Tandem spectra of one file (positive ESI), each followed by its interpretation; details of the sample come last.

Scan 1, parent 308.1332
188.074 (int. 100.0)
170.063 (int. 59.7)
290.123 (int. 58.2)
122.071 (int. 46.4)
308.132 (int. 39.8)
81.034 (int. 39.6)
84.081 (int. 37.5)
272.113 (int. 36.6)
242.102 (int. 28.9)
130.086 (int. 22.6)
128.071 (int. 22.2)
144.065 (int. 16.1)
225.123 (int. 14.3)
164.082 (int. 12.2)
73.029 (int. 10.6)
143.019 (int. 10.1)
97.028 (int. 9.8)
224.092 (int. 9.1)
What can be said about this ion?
Ion C12H22NO8+, likely [M+H]+ of C12H21NO8; structure open. This scan alone may not settle the call. RT 16 s.
Peak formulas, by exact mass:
73.029 C3H5O2+
81.034 C5H5O+
84.081 C5H10N+
97.028 C5H5O2+
128.071 C6H10NO2+ (loss of C6H12O6)
130.086 C6H12NO2+ (loss of C6H10O6)
143.019 C2H7O7+ (loss of C10H15NO)
144.065 C6H10NO3+ (loss of C6H12O5)
224.092 C11H14NO4+ (loss of CH8O4)
242.102 C11H16NO5+ (loss of CH6O3)
272.113 C12H18NO6+ (loss of 2 H2O)
290.123 C12H20NO7+ (loss of H2O)
308.132 C12H22NO8+ precursor

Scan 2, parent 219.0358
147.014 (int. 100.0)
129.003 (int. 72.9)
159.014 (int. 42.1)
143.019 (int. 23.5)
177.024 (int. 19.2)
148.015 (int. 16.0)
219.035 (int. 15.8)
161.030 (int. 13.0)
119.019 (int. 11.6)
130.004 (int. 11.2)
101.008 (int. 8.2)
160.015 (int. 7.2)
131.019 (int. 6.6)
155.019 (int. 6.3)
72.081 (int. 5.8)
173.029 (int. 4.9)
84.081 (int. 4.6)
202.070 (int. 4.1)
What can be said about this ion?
Precursor loses C2H2O to 177.024, C2H4O2 to 159.014. RT 17 s.

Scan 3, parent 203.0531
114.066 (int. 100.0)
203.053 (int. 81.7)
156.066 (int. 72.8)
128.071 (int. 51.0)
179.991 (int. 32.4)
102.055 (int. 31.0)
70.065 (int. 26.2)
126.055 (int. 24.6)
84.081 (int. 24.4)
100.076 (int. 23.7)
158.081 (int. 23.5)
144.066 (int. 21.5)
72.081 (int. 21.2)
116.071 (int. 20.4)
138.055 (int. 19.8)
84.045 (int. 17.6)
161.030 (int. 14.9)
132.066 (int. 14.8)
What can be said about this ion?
Low-mass fragments fit 84.045 C4H6NO+. RT 17 s.

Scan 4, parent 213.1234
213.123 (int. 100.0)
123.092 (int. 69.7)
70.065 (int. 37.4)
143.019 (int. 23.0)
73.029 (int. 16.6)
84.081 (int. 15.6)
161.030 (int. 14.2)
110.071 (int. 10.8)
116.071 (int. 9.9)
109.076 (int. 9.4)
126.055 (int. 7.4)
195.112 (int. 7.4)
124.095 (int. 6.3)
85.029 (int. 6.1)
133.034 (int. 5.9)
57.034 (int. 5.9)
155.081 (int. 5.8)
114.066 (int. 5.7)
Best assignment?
Ion C10H17N2O3+, likely [M+H]+ of C10H16N2O3; structure open. RT 17 s.
Ranked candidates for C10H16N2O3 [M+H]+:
Pro-Pro, O=C(O)C1CCCN1C(=O)C1CCCN1 0.49
other 0.51
Peak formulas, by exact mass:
57.034 C3H5O+ (loss of C7H12N2O2)
70.065 C4H8N+ (loss of C6H9NO3)
73.029 C3H5O2+ (loss of C7H12N2O)
84.081 C5H10N+ (loss of C5H7NO3)
85.029 C4H5O2+ (loss of C6H12N2O)
109.076 C6H9N2+ (loss of C4H8O3)
116.071 C5H10NO2+ (loss of C5H7NO)
123.092 C7H11N2+ (loss of C3H6O3)
126.055 C6H8NO2+ (loss of C4H9NO)
155.081 C7H11N2O2+ (loss of C3H6O)
195.112 C10H15N2O2+ (loss of H2O)
213.123 C10H17N2O3+ precursor

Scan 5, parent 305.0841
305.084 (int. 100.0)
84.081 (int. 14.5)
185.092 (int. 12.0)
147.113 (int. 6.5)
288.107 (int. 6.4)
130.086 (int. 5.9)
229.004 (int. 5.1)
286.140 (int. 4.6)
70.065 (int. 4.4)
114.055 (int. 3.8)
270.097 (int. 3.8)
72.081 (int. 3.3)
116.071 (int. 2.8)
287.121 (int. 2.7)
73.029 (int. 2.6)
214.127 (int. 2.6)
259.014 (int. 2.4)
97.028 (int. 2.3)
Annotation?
Low-mass fragments fit 116.071 C5H10NO2+, 114.055 C5H8NO2+, 84.081 C5H10N+, 73.029 C3H5O2+, 72.081 C4H10N+, 70.065 C4H8N+. RT 17 s.

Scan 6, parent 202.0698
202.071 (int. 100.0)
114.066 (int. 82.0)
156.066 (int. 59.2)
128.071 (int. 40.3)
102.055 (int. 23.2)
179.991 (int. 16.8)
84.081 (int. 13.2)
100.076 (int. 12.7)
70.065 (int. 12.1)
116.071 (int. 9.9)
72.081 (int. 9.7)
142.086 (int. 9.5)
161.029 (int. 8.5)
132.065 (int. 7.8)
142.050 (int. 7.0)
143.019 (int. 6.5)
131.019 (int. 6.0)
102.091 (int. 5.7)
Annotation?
Ion C8H12NO5+, likely [M+H]+ of C8H11NO5; structure open. Class: Carboxylic acids and derivatives. RT 17 s.
Peak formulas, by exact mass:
70.065 C4H8N+ (loss of C4H4O5)
72.081 C4H10N+ (loss of C4H2O5)
84.081 C5H10N+ (loss of C3H2O5)
100.076 C5H10NO+ (loss of C3H2O4)
102.055 C4H8NO2+ (loss of C4H4O3)
102.091 C5H12NO+ (loss of C3O4)
116.071 C5H10NO2+ (loss of C3H2O3)
128.071 C6H10NO2+ (loss of C2H2O3)
132.065 C5H10NO3+ (loss of C3H2O2)
142.050 C6H8NO3+ (loss of C2H4O2)
156.066 C7H10NO3+ (loss of CH2O2)
202.071 C8H12NO5+ precursor

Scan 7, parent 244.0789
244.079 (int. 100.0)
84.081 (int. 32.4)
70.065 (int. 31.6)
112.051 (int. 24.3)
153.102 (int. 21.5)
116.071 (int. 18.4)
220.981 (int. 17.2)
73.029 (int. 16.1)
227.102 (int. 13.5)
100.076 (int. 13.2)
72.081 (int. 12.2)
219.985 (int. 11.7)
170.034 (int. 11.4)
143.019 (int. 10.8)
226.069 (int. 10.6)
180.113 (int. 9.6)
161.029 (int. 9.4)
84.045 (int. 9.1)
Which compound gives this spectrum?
Tentative composition C8H15NNaO6+. RT 18 s.
Peak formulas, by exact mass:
70.065 C4H8N+ (loss of C4H7NaO6)
72.081 C4H10N+ (loss of C4H5NaO6)
73.029 C3H5O2+ (loss of C5H10NNaO4)
84.045 C4H6NO+ (loss of C4H9NaO5)
84.081 C5H10N+ (loss of C3H5NaO6)
100.076 C5H10NO+ (loss of C3H5NaO5)
116.071 C5H10NO2+ (loss of C3H5NaO4)
226.069 C8H13NNaO5+ (loss of H2O)
244.079 C8H15NNaO6+ precursor

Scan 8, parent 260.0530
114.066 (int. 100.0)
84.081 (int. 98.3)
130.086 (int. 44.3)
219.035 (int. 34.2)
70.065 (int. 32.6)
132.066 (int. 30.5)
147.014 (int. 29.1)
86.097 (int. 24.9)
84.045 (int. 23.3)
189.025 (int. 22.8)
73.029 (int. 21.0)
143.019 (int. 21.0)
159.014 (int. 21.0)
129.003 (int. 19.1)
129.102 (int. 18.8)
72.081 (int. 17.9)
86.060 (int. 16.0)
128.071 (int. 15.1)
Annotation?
Tentative composition C6H15NO8P+. This scan alone may not settle the call. RT 18 s.

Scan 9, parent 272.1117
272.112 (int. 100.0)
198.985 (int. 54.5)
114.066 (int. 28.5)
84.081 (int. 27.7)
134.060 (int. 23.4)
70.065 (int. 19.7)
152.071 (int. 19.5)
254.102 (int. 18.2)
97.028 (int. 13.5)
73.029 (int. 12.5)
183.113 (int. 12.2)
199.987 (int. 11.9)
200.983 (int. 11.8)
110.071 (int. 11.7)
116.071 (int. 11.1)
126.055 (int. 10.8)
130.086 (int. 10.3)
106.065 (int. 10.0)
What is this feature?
Tentative composition C12H18NO6+. This scan alone may not settle the call. RT 18 s.
Peak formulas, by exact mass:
70.065 C4H8N+
73.029 C3H5O2+ (loss of C9H13NO4)
84.081 C5H10N+ (loss of C7H8O6)
97.028 C5H5O2+ (loss of C7H13NO4)
106.065 C7H8N+ (loss of C5H10O6)
116.071 C5H10NO2+ (loss of C7H8O4)
126.055 C6H8NO2+ (loss of C6H10O4)
130.086 C6H12NO2+ (loss of C6H6O4)
134.060 C8H8NO+ (loss of C4H10O5)
152.071 C8H10NO2+ (loss of C4H8O4)
254.102 C12H16NO5+ (loss of H2O)
272.112 C12H18NO6+ precursor

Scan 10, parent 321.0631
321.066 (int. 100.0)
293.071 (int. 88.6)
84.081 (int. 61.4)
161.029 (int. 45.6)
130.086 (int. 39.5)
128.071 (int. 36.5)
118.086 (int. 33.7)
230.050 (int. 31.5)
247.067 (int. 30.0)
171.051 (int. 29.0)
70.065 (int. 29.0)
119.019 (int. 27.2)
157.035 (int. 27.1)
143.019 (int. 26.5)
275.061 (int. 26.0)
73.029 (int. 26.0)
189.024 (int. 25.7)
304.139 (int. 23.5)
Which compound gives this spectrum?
Low-mass fragments fit 118.086 C5H12NO2+, 84.081 C5H10N+, 73.029 C3H5O2+, 70.065 C4H8N+. RT 18 s.

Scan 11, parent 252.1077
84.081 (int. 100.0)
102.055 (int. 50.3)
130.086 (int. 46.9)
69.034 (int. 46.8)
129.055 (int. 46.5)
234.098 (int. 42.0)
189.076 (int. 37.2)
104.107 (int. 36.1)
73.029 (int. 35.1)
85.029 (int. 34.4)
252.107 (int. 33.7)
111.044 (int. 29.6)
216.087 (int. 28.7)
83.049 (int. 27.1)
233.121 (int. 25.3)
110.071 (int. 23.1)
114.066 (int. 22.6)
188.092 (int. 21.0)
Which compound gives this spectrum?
Tentative composition C9H18NO7+. RT 19 s.
Ranked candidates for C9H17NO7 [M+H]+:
N-(1-deoxy-fructopyranos-1-yl)-alanine betaine, CC(NCC1(O)OCC(O)C(O)C1O)C(=O)O 0.05
CC1OC(O)C(O)C(NC(=O)C(O)CO)C1O 0.04
N-(1-Deoxy-1-fructosyl)alanine, CC(NCC1(O)OC(CO)C(O)C1O)C(=O)O 0.04
other 0.87
Peak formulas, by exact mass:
69.034 C4H5O+ (loss of C5H13NO6)
73.029 C3H5O2+ (loss of C6H13NO5)
83.049 C5H7O+ (loss of C4H11NO6)
84.081 C5H10N+ (loss of C4H8O7)
85.029 C4H5O2+ (loss of C5H13NO5)
102.055 C4H8NO2+ (loss of C5H10O5)
104.107 C5H14NO+ (loss of C4H4O6)
111.044 C6H7O2+ (loss of C3H11NO5)
129.055 C6H9O3+ (loss of C3H9NO4)
130.086 C6H12NO2+ (loss of C3H6O5)
188.092 C8H14NO4+ (loss of CH2O2 + H2O)
189.076 C8H13O5+ (loss of CH5NO2)
216.087 C9H14NO5+ (loss of 2 H2O)
234.098 C9H16NO6+ (loss of H2O)
252.107 C9H18NO7+ precursor

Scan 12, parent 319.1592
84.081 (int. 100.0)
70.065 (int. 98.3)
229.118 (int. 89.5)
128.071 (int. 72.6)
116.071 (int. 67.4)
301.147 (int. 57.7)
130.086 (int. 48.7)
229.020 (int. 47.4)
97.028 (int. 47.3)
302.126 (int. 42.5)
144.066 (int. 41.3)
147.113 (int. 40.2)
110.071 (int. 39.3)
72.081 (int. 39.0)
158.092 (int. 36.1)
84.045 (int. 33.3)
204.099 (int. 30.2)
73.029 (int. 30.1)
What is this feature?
Low-mass fragments fit 144.066 C6H10NO3+, 116.071 C5H10NO2+, 84.081 C5H10N+, 84.045 C4H6NO+, 73.029 C3H5O2+, 72.081 C4H10N+, 70.065 C4H8N+. RT 19 s.

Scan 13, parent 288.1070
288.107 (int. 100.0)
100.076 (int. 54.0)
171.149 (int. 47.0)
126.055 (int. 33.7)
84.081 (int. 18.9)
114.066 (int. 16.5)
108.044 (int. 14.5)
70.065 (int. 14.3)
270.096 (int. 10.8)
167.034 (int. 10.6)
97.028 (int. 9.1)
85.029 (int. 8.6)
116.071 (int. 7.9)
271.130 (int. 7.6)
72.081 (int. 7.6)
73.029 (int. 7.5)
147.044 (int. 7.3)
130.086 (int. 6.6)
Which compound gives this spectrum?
Tentative composition C10H19NNaO7+. Another ion of the same compound would help confirm this. RT 19 s.
Peak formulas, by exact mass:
70.065 C4H8N+
72.081 C4H10N+
73.029 C3H5O2+
84.081 C5H10N+
85.029 C4H5O2+
97.028 C5H5O2+ (loss of C5H14NNaO5)
100.076 C5H10NO+ (loss of C5H9NaO6)
108.044 C6H6NO+ (loss of C4H13NaO6)
116.071 C5H10NO2+ (loss of C5H9NaO5)
126.055 C6H8NO2+ (loss of C4H11NaO5)
130.086 C6H12NO2+ (loss of C4H7NaO5)
147.044 C9H7O2+ (loss of CH12NNaO5)
167.034 C8H7O4+ (loss of C2H12NNaO3)
270.096 C10H17NNaO6+ (loss of H2O)
288.107 C10H19NNaO7+ precursor

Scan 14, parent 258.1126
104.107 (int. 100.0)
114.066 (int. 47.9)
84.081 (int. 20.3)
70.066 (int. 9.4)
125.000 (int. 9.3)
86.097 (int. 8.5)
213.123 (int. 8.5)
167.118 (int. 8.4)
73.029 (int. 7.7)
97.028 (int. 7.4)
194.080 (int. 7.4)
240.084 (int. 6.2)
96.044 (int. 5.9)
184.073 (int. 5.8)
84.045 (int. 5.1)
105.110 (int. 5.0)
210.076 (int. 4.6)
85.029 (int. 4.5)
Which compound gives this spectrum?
Low-mass fragments fit 104.107 C5H14NO+, 86.097 C5H12N+, 84.081 C5H10N+, 84.045 C4H6NO+, 73.029 C3H5O2+, 70.066 C4H8N+. RT 19 s.

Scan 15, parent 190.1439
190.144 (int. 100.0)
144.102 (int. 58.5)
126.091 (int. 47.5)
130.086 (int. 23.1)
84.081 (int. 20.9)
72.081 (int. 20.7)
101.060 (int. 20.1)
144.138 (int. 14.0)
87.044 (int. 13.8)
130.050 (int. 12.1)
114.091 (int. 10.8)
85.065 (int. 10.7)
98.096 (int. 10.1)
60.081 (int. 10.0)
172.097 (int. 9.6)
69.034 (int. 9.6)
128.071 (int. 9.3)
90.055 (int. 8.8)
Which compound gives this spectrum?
Ion C9H20NO3+, likely [M+H]+ of C9H19NO3; structure open. This scan alone may not settle the call. RT 20 s.
Peak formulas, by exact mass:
60.081 C3H10N+ (loss of C6H10O3)
69.034 C4H5O+ (loss of C5H15NO2)
72.081 C4H10N+ (loss of C5H10O3)
84.081 C5H10N+ (loss of C4H10O3)
85.065 C5H9O+ (loss of C4H11NO2)
87.044 C4H7O2+ (loss of C5H13NO)
90.055 C3H8NO2+ (loss of C6H12O)
98.096 C6H12N+ (loss of C3H8O3)
101.060 C5H9O2+ (loss of C4H11NO)
114.091 C6H12NO+ (loss of C3H8O2)
126.091 C7H12NO+ (loss of C2H8O2)
128.071 C6H10NO2+ (loss of C3H10O)
130.086 C6H12NO2+ (loss of C3H8O)
144.102 C7H14NO2+ (loss of C2H6O)
144.138 C8H18NO+ (loss of CH2O2)
190.144 C9H20NO3+ precursor

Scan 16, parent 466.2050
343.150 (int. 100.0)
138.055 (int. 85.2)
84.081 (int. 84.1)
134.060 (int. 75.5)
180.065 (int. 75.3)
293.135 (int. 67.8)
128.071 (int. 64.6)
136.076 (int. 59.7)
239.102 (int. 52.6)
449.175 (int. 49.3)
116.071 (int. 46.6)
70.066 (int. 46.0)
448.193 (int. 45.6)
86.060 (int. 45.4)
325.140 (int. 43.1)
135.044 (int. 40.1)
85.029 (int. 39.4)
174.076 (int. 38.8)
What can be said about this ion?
Ranked ion formulas (unconfirmed): C19H36N3O6S2+ (100% of fragment height). Precursor loses H2O to 448.193. Low-mass fragments fit 136.076 C8H10NO+, 116.071 C5H10NO2+, 86.060 C4H8NO+, 85.029 C4H5O2+, 84.081 C5H10N+, 70.066 C4H8N+. RT 20 s.

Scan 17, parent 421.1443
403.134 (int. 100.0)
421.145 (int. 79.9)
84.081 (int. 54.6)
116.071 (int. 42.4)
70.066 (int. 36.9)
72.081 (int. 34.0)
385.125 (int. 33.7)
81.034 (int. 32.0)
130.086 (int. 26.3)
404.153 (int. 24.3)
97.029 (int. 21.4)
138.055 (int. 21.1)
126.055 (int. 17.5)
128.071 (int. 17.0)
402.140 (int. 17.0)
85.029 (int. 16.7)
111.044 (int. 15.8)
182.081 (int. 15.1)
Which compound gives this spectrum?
Ranked ion formulas (unconfirmed): C16H25N2O11+ (87% of fragment height). If right, neutral C16H24N2O11, [M+H]+. Assuming C16H25N2O11+: fragment formulas: 403.134 C16H23N2O10+, 385.125 C16H21N2O9+, 182.081 C9H12NO3+, 138.055 C7H8NO2+, 130.086 C6H12NO2+, 128.071 C6H10NO2+, 126.055 C6H8NO2+, 116.071 C5H10NO2+, 111.044 C6H7O2+, 97.029 C5H5O2+, 85.029 C4H5O2+, 84.081 C5H10N+, 81.034 C5H5O+, 72.081 C4H10N+, 70.066 C4H8N+. Precursor loses H2O to 403.134, 2 H2O to 385.125. RT 21 s.

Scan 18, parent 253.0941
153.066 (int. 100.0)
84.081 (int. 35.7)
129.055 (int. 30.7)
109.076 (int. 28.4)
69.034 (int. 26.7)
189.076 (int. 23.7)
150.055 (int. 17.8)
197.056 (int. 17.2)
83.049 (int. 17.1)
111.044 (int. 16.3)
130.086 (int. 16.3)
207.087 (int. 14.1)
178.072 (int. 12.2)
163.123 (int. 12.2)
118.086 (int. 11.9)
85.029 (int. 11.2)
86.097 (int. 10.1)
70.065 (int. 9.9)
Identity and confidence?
Ion C10H13N4O4+, likely [M+H]+ of C10H12N4O4; structure open. This scan alone may not settle the call. RT 21 s.
Ranked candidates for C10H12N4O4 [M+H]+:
Deoxyinosine, O=c1[nH]cnc2c1ncn2C1CC(O)C(CO)O1 0.13
other 0.87
Peak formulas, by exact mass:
69.034 C4H5O+ (loss of C6H8N4O3)
70.065 C4H8N+ (loss of C6H5N3O4)
83.049 C5H7O+ (loss of C5H6N4O3)
84.081 C5H10N+ (loss of C5H3N3O4)
85.029 C4H5O2+ (loss of C6H8N4O2)
109.076 C6H9N2+ (loss of C4H4N2O4)
111.044 C6H7O2+ (loss of C4H6N4O2)
129.055 C6H9O3+ (loss of C4H4N4O)
150.055 C8H8NO2+ (loss of C2H5N3O2)
153.066 C7H9N2O2+ (loss of C3H4N2O2)
189.076 C9H9N4O+ (loss of CH2O2 + H2O)
197.056 C8H9N2O4+ (loss of C2H4N2)
207.087 C9H11N4O2+ (loss of CH2O2)

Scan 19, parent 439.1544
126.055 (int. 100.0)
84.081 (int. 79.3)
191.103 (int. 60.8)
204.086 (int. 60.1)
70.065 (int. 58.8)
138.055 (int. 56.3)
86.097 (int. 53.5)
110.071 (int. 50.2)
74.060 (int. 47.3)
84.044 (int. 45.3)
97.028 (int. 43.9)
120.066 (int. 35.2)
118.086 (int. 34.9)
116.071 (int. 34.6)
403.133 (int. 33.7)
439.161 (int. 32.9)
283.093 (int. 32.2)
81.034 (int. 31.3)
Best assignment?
Tentative composition C16H27N2O12+. RT 21 s.
Peak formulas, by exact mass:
70.065 C4H8N+
74.060 C3H8NO+
81.034 C5H5O+
84.044 C4H6NO+
84.081 C5H10N+
86.097 C5H12N+
97.028 C5H5O2+
116.071 C5H10NO2+
118.086 C5H12NO2+
120.066 C4H10NO3+
126.055 C6H8NO2+
138.055 C7H8NO2+
191.103 C7H15N2O4+
204.086 C8H14NO5+
403.133 C16H23N2O10+ (loss of 2 H2O)
439.161 C16H27N2O12+ precursor

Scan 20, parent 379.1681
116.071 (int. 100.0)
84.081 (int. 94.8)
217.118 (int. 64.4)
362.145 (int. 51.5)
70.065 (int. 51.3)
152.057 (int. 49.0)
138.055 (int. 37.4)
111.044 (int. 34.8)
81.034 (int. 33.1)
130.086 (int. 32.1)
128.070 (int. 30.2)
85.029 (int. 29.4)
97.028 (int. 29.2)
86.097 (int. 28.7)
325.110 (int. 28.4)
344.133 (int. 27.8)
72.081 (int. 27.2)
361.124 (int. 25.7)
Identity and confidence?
Tentative composition C15H27N2O9+. This scan alone may not settle the call. RT 22 s.
Peak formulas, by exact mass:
70.065 C4H8N+
72.081 C4H10N+
81.034 C5H5O+
84.081 C5H10N+
85.029 C4H5O2+
86.097 C5H12N+
97.028 C5H5O2+
111.044 C6H7O2+
116.071 C5H10NO2+
128.070 C6H10NO2+
130.086 C6H12NO2+
138.055 C7H8NO2+
217.118 C9H17N2O4+ (loss of C6H10O5)
344.133 C15H22NO8+ (loss of H2O + NH3)
362.145 C15H24NO9+ (loss of NH3)

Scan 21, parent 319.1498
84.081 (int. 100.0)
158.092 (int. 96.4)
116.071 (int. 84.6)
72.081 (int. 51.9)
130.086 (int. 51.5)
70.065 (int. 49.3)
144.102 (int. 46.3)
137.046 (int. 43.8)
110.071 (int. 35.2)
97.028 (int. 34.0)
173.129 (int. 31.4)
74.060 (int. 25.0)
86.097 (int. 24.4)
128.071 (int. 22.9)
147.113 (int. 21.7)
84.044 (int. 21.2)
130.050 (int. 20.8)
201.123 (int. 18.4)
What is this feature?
Ion C13H23N2O7+, likely [M+H]+ of C13H22N2O7; structure open. This scan alone may not settle the call. RT 22 s.
Peak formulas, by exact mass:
70.065 C4H8N+
72.081 C4H10N+
74.060 C3H8NO+
84.044 C4H6NO+
84.081 C5H10N+
86.097 C5H12N+
97.028 C5H5O2+
116.071 C5H10NO2+
128.071 C6H10NO2+ (loss of C7H13NO5)
130.050 C5H8NO3+ (loss of C8H15NO4)
130.086 C6H12NO2+ (loss of C7H11NO5)
144.102 C7H14NO2+ (loss of C6H9NO5)
147.113 C6H15N2O2+ (loss of C7H8O5)
173.129 C8H17N2O2+ (loss of C5H6O5)
201.123 C9H17N2O3+ (loss of C4H6O4)

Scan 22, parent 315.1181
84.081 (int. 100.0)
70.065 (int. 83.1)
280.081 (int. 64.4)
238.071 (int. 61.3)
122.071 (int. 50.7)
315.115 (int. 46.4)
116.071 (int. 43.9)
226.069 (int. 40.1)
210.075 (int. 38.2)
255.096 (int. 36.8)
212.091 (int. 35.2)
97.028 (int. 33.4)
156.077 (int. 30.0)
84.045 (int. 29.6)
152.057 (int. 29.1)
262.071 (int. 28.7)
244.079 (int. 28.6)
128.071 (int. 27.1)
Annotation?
Ranked ion formulas (unconfirmed): C13H19N2O7+ (76% of fragment height). If right, neutral C13H18N2O7, [M+H]+. Assuming C13H19N2O7+: main product ions: 280.081 C13H14NO6+, 262.071 C13H12NO5+, 255.096 C11H15N2O5+, 238.071 C11H12NO5+, 212.091 C10H14NO4+, 210.075 C10H12NO4+, 128.071 C6H10NO2+, 116.071 C5H10NO2+, 97.028 C5H5O2+, 84.081 C5H10N+, 84.045 C4H6NO+, 70.065 C4H8N+. Precursor loses H2O + NH3 to 280.081, C2H4O2 to 255.096. RT 22 s.

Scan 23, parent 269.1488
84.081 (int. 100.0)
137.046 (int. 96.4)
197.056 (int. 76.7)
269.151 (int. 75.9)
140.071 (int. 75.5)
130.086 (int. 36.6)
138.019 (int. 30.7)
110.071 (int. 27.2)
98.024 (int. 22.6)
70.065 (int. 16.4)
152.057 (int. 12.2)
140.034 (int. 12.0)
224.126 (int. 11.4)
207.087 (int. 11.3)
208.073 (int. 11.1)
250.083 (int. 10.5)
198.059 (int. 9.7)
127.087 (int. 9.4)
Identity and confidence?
Low-mass fragments fit 140.034 C6H6NO3+, 98.024 C4H4NO2+, 84.081 C5H10N+, 70.065 C4H8N+. RT 22 s.

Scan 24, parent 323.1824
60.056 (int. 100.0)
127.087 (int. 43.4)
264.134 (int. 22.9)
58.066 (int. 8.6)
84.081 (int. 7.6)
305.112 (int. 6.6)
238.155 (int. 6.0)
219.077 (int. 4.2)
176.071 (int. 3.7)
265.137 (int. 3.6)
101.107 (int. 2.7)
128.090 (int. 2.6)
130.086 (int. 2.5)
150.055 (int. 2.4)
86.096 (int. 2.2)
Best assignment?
Tentative composition C14H23N6O3+. RT 22 s.
Peak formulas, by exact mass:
58.066 C3H8N+
84.081 C5H10N+
127.087 C6H11N2O+ (loss of C8H12N4O2)
219.077 C11H11N2O3+ (loss of C3H12N4)
238.155 C12H20N3O2+ (loss of C2H3N3O)
264.134 C13H18N3O3+ (loss of CH5N3)

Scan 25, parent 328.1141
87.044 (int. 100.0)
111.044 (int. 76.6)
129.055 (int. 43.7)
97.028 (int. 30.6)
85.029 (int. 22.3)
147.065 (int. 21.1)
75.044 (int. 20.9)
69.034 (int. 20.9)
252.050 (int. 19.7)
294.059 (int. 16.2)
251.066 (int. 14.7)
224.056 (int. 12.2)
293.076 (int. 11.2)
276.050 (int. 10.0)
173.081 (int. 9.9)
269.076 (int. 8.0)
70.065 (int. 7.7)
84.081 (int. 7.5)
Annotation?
Ranked ion formulas (unconfirmed): C13H18N3O7+ (92% of fragment height). Precursor loses H2O + NH3 to 293.076. Low-mass fragments fit 87.044 C4H7O2+, 85.029 C4H5O2+, 84.081 C5H10N+, 75.044 C3H7O2+, 70.065 C4H8N+, 69.034 C4H5O+. RT 23 s.

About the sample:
Species: Mus musculus
Mass spectrometer: Q Exactive
Study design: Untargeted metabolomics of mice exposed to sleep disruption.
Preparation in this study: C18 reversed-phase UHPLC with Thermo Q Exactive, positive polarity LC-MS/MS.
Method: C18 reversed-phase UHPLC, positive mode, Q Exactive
Treatment: sleep disruption (group not specified)
Strain: C57BL/6N
Study: ONR MouseStudy
